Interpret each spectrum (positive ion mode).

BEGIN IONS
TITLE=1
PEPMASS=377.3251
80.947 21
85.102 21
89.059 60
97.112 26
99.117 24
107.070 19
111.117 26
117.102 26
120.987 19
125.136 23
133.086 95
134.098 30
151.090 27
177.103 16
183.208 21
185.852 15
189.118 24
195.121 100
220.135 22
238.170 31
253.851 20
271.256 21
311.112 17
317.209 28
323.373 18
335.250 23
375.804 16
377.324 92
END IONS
Best ion formula, uncertain: C21H45O5+. Retention 438 s.

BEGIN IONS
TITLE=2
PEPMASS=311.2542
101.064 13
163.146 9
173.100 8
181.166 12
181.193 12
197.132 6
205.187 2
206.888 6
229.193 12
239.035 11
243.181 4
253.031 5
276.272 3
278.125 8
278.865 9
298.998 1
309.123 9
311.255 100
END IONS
Ion formula C17H36NaO3+; adduct and structure open. This ion alone may not settle the call. Retention 439 s.

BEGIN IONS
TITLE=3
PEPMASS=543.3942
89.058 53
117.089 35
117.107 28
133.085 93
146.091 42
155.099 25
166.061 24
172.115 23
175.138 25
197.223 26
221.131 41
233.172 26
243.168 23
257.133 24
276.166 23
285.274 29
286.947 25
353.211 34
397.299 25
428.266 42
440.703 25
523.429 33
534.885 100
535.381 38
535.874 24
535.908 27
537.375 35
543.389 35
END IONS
Small ions: 146.091 C5H12N3O2+, 89.058 C4H9O2+. No formula scored well. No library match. Retention 439 s.

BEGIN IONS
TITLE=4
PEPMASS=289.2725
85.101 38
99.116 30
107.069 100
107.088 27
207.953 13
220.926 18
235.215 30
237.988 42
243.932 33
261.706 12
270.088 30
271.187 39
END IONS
Ion formula C17H37O3+; adduct and structure open. A better scan would help confirm this. Much of the strong signal is not assigned to this ion. Retention 440 s.

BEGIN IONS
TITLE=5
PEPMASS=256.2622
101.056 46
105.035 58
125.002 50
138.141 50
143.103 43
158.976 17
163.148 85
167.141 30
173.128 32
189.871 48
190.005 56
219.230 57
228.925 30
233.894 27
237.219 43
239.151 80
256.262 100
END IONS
Best ion formula, uncertain: C16H34NO+. A better scan would help confirm this. Much of the strong signal is not assigned to this ion. Retention 440 s.

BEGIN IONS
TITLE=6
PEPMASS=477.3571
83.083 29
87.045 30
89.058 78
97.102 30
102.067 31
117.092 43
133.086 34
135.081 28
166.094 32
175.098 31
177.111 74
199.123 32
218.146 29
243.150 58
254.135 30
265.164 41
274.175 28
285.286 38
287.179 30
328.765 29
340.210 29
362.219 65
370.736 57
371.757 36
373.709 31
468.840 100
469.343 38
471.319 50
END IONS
Best ion formula, uncertain: C29H49O5+. A better scan would help confirm this. Much of the strong signal is not assigned to this ion. Retention 444 s.

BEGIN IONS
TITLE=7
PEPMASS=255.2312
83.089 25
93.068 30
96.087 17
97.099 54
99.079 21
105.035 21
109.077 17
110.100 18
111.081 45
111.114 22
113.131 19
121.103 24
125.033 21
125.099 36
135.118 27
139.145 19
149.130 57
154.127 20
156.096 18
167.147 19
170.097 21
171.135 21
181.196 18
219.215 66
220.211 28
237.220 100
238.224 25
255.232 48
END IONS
Ion formula C16H31O2+; adduct and structure open. Much of the strong signal is not assigned to this ion. Retention 447 s.

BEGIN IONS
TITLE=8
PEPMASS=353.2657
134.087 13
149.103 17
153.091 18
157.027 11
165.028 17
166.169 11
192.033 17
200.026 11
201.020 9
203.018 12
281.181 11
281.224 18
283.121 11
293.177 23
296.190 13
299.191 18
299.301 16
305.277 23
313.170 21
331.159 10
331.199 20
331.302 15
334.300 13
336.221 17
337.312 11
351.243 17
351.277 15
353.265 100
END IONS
Ion formula C19H38NaO4+; adduct and structure open. This ion alone may not settle the call. Much of the strong signal is not assigned to this ion. Retention 447 s.

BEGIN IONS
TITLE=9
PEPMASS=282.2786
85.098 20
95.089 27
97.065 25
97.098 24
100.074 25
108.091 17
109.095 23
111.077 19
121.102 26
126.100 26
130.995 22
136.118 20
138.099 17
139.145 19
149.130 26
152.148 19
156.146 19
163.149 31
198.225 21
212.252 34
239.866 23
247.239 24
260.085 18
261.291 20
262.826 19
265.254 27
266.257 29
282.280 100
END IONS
Best ion formula, uncertain: C18H36NO+. Much of the strong signal is not assigned to this ion. Retention 448 s.

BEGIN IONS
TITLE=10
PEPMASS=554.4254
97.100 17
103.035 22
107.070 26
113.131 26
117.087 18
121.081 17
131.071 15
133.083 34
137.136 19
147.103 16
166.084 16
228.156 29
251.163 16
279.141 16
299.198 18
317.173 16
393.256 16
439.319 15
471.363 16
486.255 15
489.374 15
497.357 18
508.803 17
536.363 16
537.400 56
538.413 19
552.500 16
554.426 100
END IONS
Best ion formula, uncertain: C28H60NO9+. This spectrum alone may not be enough to confirm it. Retention 451 s.

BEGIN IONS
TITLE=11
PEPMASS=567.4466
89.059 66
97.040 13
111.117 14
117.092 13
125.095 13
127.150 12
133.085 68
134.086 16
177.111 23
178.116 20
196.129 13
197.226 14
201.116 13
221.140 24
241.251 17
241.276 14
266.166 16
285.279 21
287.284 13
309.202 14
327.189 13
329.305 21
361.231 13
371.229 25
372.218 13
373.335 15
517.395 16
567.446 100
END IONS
Best ion formula, uncertain: C30H63O9+. Retention 452 s.

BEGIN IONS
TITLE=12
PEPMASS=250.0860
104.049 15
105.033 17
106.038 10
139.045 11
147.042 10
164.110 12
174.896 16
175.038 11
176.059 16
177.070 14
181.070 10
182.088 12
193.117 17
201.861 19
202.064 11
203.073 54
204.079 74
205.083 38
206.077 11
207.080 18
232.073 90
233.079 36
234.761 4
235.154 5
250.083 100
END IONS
Losses from the precursor: HNCO to 207.080, CH2O2 to 204.079. Small ions: 104.049 C7H6N+. Tentative formulas, best first: C8H16N3O4S+ (51% of fragment height). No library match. Retention 453 s.

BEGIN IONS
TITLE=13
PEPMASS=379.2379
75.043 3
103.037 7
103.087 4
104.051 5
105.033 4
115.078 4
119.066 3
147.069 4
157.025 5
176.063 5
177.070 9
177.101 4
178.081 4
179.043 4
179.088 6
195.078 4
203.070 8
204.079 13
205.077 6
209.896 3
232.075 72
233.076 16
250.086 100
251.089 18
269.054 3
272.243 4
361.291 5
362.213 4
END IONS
[M+NH4]+ of C24H27NO2; best candidate, uncertain: Octocrylene, CCCCC(CC)COC(=O)C(C#N)=C(c1ccccc1)c1ccccc1. Class: Benzene and substituted derivatives. (p = 0.53). Retention 454 s.
Structure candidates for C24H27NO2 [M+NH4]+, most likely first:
  Octocrylene, CCCCC(CC)COC(=O)C(C#N)=C(c1ccccc1)c1ccccc1, p=53%
  none of these, p=47%
Fragment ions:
  250.086: C16H12NO2+
  205.077: C14H9N2+
  204.079: C15H10N+
  177.070: C14H9+
  105.033: C7H5O+

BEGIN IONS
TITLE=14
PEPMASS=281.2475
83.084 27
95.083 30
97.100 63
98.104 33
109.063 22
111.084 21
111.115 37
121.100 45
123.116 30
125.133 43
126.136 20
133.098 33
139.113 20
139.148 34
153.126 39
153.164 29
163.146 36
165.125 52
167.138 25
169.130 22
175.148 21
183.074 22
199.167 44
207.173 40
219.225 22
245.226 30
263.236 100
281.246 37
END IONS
Ion formula C18H33O2+; adduct and structure open. Much of the strong signal is not assigned to this ion. Retention 454 s.

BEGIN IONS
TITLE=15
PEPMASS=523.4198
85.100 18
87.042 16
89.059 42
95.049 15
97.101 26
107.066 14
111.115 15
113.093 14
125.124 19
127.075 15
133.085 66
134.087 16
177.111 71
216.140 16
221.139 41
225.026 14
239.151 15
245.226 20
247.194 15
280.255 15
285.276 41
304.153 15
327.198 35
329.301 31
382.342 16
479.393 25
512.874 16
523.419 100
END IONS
Best ion formula, uncertain: C28H59O8+. Retention 454 s.

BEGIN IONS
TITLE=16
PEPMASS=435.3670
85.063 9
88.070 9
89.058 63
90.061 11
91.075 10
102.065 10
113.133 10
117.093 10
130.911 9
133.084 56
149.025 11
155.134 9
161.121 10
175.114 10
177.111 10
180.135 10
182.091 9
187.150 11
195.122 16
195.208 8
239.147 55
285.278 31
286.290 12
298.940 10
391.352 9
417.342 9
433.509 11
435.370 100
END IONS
Likely formula C24H50O6 ([M+H]+, ion C24H51O6+). Retention 457 s.

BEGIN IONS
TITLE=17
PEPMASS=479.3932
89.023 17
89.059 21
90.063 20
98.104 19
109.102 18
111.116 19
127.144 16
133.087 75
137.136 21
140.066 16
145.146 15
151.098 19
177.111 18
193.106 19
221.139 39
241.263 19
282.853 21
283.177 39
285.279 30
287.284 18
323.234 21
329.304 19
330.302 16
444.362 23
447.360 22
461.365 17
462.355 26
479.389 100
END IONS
Small ions: 111.116 C8H15+, 109.102 C8H13+, 89.059 C4H9O2+, 89.023 C3H5O3+. Tentative formulas, best first: C26H55O7+ (59% of fragment height). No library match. Retention 457 s.

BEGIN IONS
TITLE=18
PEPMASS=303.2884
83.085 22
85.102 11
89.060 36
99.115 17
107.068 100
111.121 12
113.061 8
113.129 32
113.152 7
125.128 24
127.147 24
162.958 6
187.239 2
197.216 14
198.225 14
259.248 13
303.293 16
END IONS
Best ion formula, uncertain: C18H39O3+. This ion alone may not settle the call. Much of the strong signal is not assigned to this ion. Retention 460 s.

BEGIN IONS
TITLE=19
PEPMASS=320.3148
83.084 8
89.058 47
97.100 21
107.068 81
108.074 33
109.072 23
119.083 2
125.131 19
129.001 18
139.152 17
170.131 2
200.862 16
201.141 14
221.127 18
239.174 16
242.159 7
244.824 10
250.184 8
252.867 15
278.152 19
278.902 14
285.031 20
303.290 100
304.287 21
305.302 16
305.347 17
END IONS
Ion formula C18H42NO3+; adduct and structure open. A better scan would help confirm this. Much of the strong signal is not assigned to this ion. Retention 461 s.

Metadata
Source: Homo sapiens
Instrument: maXis
Material: skin swab, Foot
Time: week 8
Method: C18 positive ESI, maXis Q-TOF
Clinical group: healthy
Treatment: personal products resumed
Dataset: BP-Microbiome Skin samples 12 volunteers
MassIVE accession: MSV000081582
